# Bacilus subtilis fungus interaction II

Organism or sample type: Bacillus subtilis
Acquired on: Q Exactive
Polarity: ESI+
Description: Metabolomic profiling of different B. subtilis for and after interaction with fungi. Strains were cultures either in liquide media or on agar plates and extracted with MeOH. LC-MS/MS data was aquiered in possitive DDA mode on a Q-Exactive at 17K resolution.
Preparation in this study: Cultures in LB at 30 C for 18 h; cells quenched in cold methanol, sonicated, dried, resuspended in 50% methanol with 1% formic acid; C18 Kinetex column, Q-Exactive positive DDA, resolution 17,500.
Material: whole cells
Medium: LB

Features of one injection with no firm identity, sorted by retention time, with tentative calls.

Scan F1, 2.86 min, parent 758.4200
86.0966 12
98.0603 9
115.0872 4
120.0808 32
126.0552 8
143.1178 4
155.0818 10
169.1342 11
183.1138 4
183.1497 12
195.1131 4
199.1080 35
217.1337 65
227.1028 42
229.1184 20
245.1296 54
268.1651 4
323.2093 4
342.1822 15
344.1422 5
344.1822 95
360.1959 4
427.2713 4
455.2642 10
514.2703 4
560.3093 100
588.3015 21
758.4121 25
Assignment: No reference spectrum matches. No formula scored well. Small ions: 169.1342 C9H17N2O+, 120.0808 C8H10N+, 86.0966 C5H12N+.

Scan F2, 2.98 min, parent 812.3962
86.0967 4 C5H12N+
292.1279 11
324.2531 2
373.3546 2
405.2083 3
433.7552 2
536.2551 3
602.2588 3
649.3360 3
699.3133 25
812.3976 100 precursor
Assignment: [M+Na]+ of C41H55N7O9; a weak lead is CCC(C)C(NC(=O)C1CCCN1C(=O)CNC(=O)C1CCCN1C(=O)C(Cc1ccccc1)NC(=O)C1CCCN1C(=O)C(N)Cc1ccc(O)cc1)C(=O)O or something close to it. (p = 0.52).
Candidates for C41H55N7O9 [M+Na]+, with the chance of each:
  CCC(C)C(NC(=O)C1CCCN1C(=O)CNC(=O)C1CCCN1C(=O)C(Cc1ccccc1)NC(=O)C1CCCN1C(=O)C(N)Cc1ccc(O)cc1)C(=O)O 0.52
  CC(C)CC(NC(=O)C1CCCN1C(=O)CNC(=O)C1CCCN1C(=O)C(Cc1ccccc1)NC(=O)C1CCCN1C(=O)C(N)Cc1ccc(O)cc1)C(=O)O (in silico) 0.04
  not listed 0.44

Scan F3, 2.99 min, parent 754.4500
86.0968 3
98.0602 3
120.0810 2
126.0550 5 C6H8NO2+
166.0874 1
169.1339 27 C9H17N2O+
171.1497 3
183.1504 1
195.1131 4 C10H15N2O2+
197.1287 59 C10H17N2O2+
199.1086 1
217.1342 3
227.1031 4
245.1292 2
263.1389 60 C14H19N2O3+
294.1799 1
296.1967 31 C15H26N3O3+
326.2063 1
360.1925 100
365.2550 1
367.2710 6
393.2502 3
395.2665 10
492.3179 3
Assignment: Ion C39H60N7O8+, likely [M+H]+ of C39H59N7O8; structure open. Class: Polypeptides. (p = 0.88).
Candidates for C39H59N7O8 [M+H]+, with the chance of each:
  CC(C)C(N)C(=O)N1CCCC1C(=O)NC(C(=O)NC(C(=O)N1CCCC1C(=O)N1CCCC1C(=O)NC(Cc1ccccc1)C(=O)O)C(C)C)C(C)C (in silico) 0.12
  not listed 0.88

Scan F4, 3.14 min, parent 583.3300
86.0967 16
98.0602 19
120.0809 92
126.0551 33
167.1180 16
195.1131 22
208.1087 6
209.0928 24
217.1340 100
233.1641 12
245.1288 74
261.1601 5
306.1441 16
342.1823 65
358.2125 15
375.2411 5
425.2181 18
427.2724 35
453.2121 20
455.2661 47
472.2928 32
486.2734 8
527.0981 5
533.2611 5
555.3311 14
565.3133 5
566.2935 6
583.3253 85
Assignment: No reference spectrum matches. No formula scored well. Small ions: 120.0809 C8H10N+, 86.0967 C5H12N+.

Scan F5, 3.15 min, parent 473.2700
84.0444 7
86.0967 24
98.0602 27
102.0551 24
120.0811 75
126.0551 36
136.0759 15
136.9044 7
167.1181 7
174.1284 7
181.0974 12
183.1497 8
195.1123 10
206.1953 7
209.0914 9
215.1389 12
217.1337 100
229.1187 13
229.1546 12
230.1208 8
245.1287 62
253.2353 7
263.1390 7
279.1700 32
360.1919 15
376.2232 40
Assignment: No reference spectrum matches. No formula scored well. Small ions: 174.1284 C12H16N+, 120.0811 C8H10N+, 102.0551 C4H8NO2+, 86.0967 C5H12N+, 84.0444 C4H6NO+.

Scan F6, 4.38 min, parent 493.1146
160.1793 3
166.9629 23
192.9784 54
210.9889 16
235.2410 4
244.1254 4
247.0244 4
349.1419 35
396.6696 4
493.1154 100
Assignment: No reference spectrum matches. Candidate ion formulas, none certain: C21H26NaO10S+ (82% of fragment height).

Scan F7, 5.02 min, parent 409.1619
81.9990 1
84.0806 2
86.9773 1
377.1360 33 C21H22NaO5+ (loss of CH4O)
391.1498 14 C22H24NaO5+ (loss of H2O)
409.1618 100 precursor
Assignment: Best ion formula, uncertain: C22H26NaO6+. (p = 0.52).
Candidates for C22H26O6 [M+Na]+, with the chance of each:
  ganotheaecolumol H, COC1(c2cc(O)ccc2O)C=C(CCC=C(C)CCC=C(C)C=O)C(=O)O1 0.14
  not listed 0.86

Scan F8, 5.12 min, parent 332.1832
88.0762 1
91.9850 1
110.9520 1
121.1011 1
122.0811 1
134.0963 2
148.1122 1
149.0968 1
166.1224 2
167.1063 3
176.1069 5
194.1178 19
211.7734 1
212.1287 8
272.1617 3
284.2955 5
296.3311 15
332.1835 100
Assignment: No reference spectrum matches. No formula scored well. Losses from the precursor: C2H4O2 to 272.1617. Small ions: 149.0968 C10H13O+, 148.1122 C10H14N+, 134.0963 C9H12N+, 121.1011 C9H13+.

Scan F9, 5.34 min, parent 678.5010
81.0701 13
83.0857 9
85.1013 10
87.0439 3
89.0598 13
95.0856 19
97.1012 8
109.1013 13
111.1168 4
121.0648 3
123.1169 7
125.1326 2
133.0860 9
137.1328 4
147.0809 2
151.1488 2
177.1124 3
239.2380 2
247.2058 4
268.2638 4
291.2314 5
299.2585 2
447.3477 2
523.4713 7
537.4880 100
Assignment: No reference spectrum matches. Candidate ion formulas, none certain: C36H72NO8S+ (97% of fragment height). Small ions: 123.1169 C9H15+, 109.1013 C8H13+, 97.1012 C7H13+, 95.0856 C7H11+, 89.0598 C4H9O2+, 85.1013 C6H13+, 83.0857 C6H11+, 81.0701 C6H9+.

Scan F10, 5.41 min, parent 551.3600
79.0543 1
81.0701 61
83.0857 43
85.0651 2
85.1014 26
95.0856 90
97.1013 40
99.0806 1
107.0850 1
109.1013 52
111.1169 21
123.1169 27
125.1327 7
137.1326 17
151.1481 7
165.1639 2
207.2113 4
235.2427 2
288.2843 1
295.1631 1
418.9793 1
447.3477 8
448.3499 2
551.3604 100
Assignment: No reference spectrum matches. Candidate ion formulas, none certain: C31H51O8+ (95% of fragment height). Small ions: 151.1481 C11H19+, 137.1326 C10H17+, 125.1327 C9H17+, 123.1169 C9H15+, 111.1169 C8H15+, 109.1013 C8H13+, 97.1013 C7H13+, 95.0856 C7H11+, 85.1014 C6H13+, 83.0857 C6H11+, 81.0701 C6H9+.

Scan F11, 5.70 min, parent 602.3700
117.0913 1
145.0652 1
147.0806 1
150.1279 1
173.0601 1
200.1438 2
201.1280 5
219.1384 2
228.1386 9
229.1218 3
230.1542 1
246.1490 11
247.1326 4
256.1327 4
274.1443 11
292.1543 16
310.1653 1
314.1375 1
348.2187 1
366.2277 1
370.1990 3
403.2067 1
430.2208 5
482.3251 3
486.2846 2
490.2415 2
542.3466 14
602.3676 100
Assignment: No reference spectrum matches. Candidate ion formulas, none certain: C34H52NO8+ (100% of fragment height). Losses from the precursor: C2H4O2 to 542.3466.

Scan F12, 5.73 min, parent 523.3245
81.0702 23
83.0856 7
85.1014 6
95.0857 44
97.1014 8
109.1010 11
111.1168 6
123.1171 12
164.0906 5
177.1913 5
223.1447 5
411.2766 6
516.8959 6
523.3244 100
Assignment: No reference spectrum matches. Candidate ion formulas, none certain: C27H48NaO8+ (83% of fragment height); C24H47N2O10+ (83% of fragment height). Small ions: 123.1171 C9H15+, 111.1168 C8H15+, 109.1010 C8H13+, 97.1014 C7H13+, 95.0857 C7H11+, 85.1014 C6H13+, 83.0856 C6H11+, 81.0702 C6H9+.

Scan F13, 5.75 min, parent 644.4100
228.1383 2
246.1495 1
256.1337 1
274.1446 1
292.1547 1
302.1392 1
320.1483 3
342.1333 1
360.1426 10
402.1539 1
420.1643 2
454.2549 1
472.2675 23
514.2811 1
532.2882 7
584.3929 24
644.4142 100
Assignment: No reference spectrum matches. Candidate ion formulas, none certain: C35H59NNaO8+ (100% of fragment height).

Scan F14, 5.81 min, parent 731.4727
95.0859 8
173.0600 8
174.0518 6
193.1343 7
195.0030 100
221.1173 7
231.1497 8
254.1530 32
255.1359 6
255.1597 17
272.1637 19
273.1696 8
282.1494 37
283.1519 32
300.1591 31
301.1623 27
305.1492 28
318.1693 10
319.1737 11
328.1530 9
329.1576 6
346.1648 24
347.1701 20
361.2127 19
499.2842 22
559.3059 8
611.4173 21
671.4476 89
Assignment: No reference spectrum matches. No formula scored well. Small ions: 95.0859 C7H11+.

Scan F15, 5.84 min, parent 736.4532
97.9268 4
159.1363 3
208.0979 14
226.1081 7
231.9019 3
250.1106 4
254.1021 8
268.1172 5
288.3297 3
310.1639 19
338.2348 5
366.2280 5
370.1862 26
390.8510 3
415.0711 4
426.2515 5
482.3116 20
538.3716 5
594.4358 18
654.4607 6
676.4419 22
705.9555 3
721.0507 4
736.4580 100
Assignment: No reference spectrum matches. Candidate ion formulas, none certain: C40H67NO9P+ (83% of fragment height).
